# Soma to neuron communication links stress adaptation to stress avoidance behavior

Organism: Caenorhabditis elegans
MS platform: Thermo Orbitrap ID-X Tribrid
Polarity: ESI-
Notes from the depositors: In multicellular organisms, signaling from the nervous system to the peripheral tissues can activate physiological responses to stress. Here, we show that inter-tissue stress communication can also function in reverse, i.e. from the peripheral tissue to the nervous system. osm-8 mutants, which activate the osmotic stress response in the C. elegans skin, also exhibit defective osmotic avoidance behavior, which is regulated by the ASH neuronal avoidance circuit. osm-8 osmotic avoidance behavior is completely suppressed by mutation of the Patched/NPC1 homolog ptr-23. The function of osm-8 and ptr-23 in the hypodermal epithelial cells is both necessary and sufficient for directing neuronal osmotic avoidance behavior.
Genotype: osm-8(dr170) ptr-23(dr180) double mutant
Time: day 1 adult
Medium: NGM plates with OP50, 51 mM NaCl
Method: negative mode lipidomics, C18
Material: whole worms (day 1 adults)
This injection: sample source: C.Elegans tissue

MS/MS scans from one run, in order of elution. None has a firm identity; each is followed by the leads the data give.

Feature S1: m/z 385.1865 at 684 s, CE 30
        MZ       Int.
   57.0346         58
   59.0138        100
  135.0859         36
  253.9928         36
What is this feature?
Tentative composition C19H29O8-. The spectrum may be mixed.
Annotated peaks: 57.0346 C3H5O-; 59.0138 C2H3O2-

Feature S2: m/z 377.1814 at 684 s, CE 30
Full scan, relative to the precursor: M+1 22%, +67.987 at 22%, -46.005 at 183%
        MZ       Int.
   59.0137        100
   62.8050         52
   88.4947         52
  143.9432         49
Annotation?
Tentative composition C17H29O9-. A better scan would help confirm this. Some main peaks are unassigned, so the spectrum may be mixed.

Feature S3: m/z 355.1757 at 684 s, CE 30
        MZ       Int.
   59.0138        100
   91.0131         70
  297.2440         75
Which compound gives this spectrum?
Tentative composition C18H27O7-. A better scan would help confirm this. The spectrum may be mixed.

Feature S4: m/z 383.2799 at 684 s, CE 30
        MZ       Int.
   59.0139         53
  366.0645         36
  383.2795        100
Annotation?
Tentative composition C22H39O5-. A better scan would help confirm this. The spectrum may be mixed.
Annotated peaks: 59.0139 C2H3O2-; 383.2795 C22H39O5- (precursor)

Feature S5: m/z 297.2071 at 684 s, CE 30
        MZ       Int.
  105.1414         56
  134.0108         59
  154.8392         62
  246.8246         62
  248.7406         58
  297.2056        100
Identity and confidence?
Ion formula C17H29O4-; adduct and structure open. This ion alone may not settle the call. The spectrum may be mixed.

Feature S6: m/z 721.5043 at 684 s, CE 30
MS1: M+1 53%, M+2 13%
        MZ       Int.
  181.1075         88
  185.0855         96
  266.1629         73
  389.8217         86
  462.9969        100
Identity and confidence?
Tentative composition C45H69O7-. A better scan would help confirm this. Some main peaks are unassigned, so the spectrum may be mixed.

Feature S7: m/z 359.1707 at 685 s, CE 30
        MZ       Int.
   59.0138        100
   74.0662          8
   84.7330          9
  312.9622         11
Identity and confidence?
Ion formula C17H27O8-; adduct and structure open. The spectrum may be mixed.
Annotated peaks: 59.0138 C2H3O2-

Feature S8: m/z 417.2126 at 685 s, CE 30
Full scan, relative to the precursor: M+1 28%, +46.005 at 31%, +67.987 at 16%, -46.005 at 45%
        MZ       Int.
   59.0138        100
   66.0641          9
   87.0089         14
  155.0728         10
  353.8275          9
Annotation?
Tentative composition C20H33O9-.
Annotated peaks: 59.0138 C2H3O2-; 87.0089 C3H3O3-
